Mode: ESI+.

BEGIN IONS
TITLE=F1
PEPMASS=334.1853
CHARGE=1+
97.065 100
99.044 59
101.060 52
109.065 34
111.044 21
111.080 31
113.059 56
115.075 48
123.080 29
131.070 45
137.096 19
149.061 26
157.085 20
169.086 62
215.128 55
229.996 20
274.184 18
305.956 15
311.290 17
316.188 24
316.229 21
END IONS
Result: Best ion formula, uncertain: C15H28NO7+. The call may need more than this one scan. Estimated probability 0.79. It comes off at 517 s.
Annotated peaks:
  97.065: C6H9O+
  99.044: C5H7O2+
  101.060: C5H9O2+
  109.065: C7H9O+
  111.044: C6H7O2+
  111.080: C7H11O+
  113.059: C6H9O2+
  115.075: C6H11O2+
  123.080: C8H11O+
  131.070: C6H11O3+
  137.096: C9H13O+ loss of C6H15NO6
  157.085: C8H13O3+ loss of C7H15NO4
  169.086: C9H13O3+ loss of C6H15NO4
  215.128: C11H19O4+ loss of C4H9NO3

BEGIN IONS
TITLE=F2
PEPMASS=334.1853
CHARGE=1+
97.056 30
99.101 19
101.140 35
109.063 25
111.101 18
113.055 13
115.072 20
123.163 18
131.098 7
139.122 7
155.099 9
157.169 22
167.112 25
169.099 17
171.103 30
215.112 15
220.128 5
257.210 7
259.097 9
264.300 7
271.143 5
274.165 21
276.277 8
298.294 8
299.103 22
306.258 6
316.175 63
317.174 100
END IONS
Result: Mass differences fit H2O to 316.175, C2H4O2 to 274.165. No formula scored well. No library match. It comes off at 518 s.

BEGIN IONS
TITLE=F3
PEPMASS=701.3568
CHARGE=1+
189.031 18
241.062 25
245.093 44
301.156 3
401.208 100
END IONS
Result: Best ion formula, uncertain: C35H59O10P2+. Estimated probability 0.75. It comes off at 520 s.
Annotated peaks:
  189.031: C7H10O4P+
  241.062: C11H14O4P+
  245.093: C11H18O4P+
  401.208: C20H34O6P+

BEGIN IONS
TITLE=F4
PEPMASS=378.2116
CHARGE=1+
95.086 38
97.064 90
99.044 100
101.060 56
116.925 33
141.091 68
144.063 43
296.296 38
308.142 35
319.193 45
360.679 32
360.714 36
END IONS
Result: Likely formula C17H28O8 ([M+NH4]+, ion C17H32NO8+). This scan alone may not settle the call. Estimated probability 0.70. It comes off at 521 s.
Annotated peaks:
  95.086: C7H11+
  97.064: C6H9O+
  99.044: C5H7O2+
  101.060: C5H9O2+
  141.091: C8H13O2+

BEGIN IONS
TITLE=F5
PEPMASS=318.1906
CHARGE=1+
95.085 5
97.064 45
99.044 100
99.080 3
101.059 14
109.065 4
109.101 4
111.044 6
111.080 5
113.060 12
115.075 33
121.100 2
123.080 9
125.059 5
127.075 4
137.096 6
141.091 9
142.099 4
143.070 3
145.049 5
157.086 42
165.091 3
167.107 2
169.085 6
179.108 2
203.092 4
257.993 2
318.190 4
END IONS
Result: Likely formula C15H24O6 ([M+NH4]+, ion C15H28NO6+). Estimated probability 0.87. It comes off at 521 s.
Possible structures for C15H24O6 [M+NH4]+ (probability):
  11% CC=COC1C(C2COC(C)(C)O2)OC2OC(C)(C)OC21
  89% none of these
Annotated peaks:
  95.085: C7H11+
  97.064: C6H9O+
  99.044: C5H7O2+
  101.059: C5H9O2+
  111.044: C6H7O2+
  111.080: C7H11O+
  113.060: C6H9O2+
  115.075: C6H11O2+
  123.080: C8H11O+ loss of C7H17NO5
  125.059: C7H9O2+ loss of C8H19NO4
  127.075: C7H11O2+ loss of C8H17NO4
  137.096: C9H13O+ loss of C6H15NO5
  141.091: C8H13O2+ loss of C7H15NO4
  145.049: C6H9O4+ loss of C9H19NO2
  157.086: C8H13O3+ loss of C7H15NO3
  169.085: C9H13O3+ loss of C6H15NO3
  318.190: precursor

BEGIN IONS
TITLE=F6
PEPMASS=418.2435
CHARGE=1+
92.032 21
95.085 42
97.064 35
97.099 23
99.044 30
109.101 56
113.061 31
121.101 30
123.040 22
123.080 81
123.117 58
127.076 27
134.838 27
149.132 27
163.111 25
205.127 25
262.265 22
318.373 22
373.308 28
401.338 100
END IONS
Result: Best ion formula, uncertain: C20H36NO8+. This scan alone may not settle the call. Estimated probability 0.67. It comes off at 526 s.
Annotated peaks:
  95.085: C7H11+
  97.064: C6H9O+
  99.044: C5H7O2+
  109.101: C8H13+
  121.101: C9H13+
  123.080: C8H11O+
  123.117: C9H15+
  149.132: C11H17+
  163.111: C11H15O+

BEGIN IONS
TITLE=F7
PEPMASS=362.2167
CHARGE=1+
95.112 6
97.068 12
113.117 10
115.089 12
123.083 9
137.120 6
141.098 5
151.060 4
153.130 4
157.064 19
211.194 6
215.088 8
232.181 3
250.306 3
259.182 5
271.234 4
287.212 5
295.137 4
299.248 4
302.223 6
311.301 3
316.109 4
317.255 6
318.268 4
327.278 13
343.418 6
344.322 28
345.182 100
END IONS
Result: The ion is C17H32NO7+. This scan alone may not settle the call. It comes off at 529 s.

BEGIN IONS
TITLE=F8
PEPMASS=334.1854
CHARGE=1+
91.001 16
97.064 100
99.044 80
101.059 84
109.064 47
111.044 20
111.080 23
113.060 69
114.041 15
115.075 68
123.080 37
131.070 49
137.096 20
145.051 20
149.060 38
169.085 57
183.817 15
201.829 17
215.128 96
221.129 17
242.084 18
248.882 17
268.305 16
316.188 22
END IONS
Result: Best ion formula, uncertain: C15H28NO7+. The call may need more than this one scan. Estimated probability 0.80. It comes off at 529 s.
Annotated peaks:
  97.064: C6H9O+
  99.044: C5H7O2+
  101.059: C5H9O2+
  109.064: C7H9O+
  111.044: C6H7O2+
  111.080: C7H11O+
  113.060: C6H9O2+
  115.075: C6H11O2+
  123.080: C8H11O+
  131.070: C6H11O3+
  137.096: C9H13O+ loss of C6H15NO6
  149.060: C9H9O2+ loss of C6H19NO5
  169.085: C9H13O3+ loss of C6H15NO4
  215.128: C11H19O4+ loss of C4H9NO3

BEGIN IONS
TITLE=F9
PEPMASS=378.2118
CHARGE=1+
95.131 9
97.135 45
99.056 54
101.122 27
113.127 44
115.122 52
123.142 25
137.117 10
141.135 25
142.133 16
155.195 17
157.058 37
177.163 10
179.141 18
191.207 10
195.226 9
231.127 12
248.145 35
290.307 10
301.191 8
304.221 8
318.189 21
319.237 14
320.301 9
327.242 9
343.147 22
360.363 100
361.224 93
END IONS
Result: Fragments with one fitting formula: 142.133 C7H16N3+, 115.122 C6H15N2+. No formula scored well. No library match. It comes off at 532 s.

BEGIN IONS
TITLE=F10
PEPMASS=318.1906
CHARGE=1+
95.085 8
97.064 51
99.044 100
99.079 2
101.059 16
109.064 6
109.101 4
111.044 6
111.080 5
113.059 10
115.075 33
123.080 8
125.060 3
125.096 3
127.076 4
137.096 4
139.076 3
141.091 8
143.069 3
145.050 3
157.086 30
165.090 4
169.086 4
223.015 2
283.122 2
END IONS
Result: Likely formula C15H24O6 ([M+NH4]+, ion C15H28NO6+). Estimated probability 0.88. It comes off at 533 s.
Possible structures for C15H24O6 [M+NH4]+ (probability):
  11% CC=COC1C(C2COC(C)(C)O2)OC2OC(C)(C)OC21
  89% none of these
Annotated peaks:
  95.085: C7H11+
  97.064: C6H9O+
  99.044: C5H7O2+
  101.059: C5H9O2+
  109.064: C7H9O+
  111.044: C6H7O2+
  111.080: C7H11O+
  113.059: C6H9O2+
  115.075: C6H11O2+
  123.080: C8H11O+ loss of C7H17NO5
  137.096: C9H13O+ loss of C6H15NO5
  141.091: C8H13O2+ loss of C7H15NO4
  157.086: C8H13O3+ loss of C7H15NO3

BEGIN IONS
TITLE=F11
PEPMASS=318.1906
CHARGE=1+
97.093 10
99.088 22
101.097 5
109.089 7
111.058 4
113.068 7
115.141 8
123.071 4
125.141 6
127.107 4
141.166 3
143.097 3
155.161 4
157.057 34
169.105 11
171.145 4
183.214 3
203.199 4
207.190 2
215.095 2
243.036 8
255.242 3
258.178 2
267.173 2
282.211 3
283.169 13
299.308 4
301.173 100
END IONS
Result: The ion is C15H28NO6+. This scan alone may not settle the call. Some main peaks are unassigned, so the spectrum may be mixed. It comes off at 534 s.

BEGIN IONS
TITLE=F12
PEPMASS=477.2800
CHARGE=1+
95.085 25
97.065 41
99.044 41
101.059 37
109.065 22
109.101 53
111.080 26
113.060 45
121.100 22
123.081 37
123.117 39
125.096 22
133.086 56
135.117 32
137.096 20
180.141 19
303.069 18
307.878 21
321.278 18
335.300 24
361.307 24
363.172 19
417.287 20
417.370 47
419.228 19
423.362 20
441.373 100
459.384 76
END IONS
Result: Fragments with one fitting formula: 137.096 C9H13O+, 135.117 C10H15+, 133.086 C6H13O3+, 125.096 C8H13O+, 123.117 C9H15+, 123.081 C8H11O+, 113.060 C6H9O2+, 111.080 C7H11O+, 109.101 C8H13+, 101.059 C5H9O2+, 99.044 C5H7O2+, 97.065 C6H9O+, 95.085 C7H11+. Commonly read as 133.086 (polyethylene glycol unit), though other structures fit. No formula scored well. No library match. It comes off at 542 s.

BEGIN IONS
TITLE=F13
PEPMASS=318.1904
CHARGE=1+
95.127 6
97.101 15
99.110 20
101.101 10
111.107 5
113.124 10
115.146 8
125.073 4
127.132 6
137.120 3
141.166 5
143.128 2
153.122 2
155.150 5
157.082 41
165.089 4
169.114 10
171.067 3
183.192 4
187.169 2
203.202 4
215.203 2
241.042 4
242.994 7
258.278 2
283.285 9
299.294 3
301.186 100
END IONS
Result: The ion is C15H28NO6+. This scan alone may not settle the call. It comes off at 545 s.

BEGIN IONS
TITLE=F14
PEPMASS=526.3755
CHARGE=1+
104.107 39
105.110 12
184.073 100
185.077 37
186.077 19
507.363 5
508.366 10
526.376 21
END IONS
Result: Best ion formula, uncertain: C26H55NO7P+. The selected precursor is its M+2 isotope peak. Estimated probability 0.86. It comes off at 548 s.

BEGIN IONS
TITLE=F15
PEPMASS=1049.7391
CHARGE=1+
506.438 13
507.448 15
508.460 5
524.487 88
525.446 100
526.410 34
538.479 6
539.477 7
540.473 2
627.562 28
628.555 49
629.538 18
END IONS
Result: Best ion formula, uncertain: C52H109N2O14P2+. The selected precursor is its M+2 isotope peak. It comes off at 551 s.

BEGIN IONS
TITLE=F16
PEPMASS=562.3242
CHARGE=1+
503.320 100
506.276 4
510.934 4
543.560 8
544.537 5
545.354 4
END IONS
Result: The ion is C26H54KNO7P+. This scan alone may not settle the call. It comes off at 554 s.

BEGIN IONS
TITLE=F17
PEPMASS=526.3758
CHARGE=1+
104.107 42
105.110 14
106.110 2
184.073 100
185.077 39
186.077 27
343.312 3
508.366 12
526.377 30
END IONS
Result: Best ion formula, uncertain: C26H55NO7P+. The selected precursor is its M+2 isotope peak. Estimated probability 0.87. It comes off at 556 s.

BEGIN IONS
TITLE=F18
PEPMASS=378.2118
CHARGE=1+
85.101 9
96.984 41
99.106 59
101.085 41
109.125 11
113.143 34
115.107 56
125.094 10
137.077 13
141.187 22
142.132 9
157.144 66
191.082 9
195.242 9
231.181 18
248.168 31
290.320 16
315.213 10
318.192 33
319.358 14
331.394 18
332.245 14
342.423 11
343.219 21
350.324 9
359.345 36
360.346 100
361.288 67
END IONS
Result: Mass differences fit C2H4O2 to 318.192. Fragments with one fitting formula: 157.144 C7H17N4+, 85.101 C6H13+. No formula scored well. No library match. It comes off at 559 s.

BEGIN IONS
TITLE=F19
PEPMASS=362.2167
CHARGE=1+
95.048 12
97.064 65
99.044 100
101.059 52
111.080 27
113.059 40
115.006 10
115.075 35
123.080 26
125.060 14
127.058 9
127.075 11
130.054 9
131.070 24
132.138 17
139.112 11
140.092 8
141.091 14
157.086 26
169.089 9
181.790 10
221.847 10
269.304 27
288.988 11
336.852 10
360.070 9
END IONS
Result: Likely formula C17H28O7 ([M+NH4]+, ion C17H32NO7+). Estimated probability 0.77. It comes off at 562 s.
Annotated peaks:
  95.048: C6H7O+
  97.064: C6H9O+
  99.044: C5H7O2+
  101.059: C5H9O2+
  111.080: C7H11O+
  113.059: C6H9O2+
  115.075: C6H11O2+
  123.080: C8H11O+
  125.060: C7H9O2+
  127.075: C7H11O2+
  131.070: C6H11O3+
  139.112: C9H15O+
  141.091: C8H13O2+
  157.086: C8H13O3+

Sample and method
MS platform: LTQ Velos ETD
Study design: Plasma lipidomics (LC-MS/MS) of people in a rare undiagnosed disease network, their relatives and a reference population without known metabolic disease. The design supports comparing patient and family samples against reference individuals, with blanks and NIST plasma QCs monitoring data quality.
Method: LC-MS/MS lipidomics positive mode
Run type: pooled QC
Study: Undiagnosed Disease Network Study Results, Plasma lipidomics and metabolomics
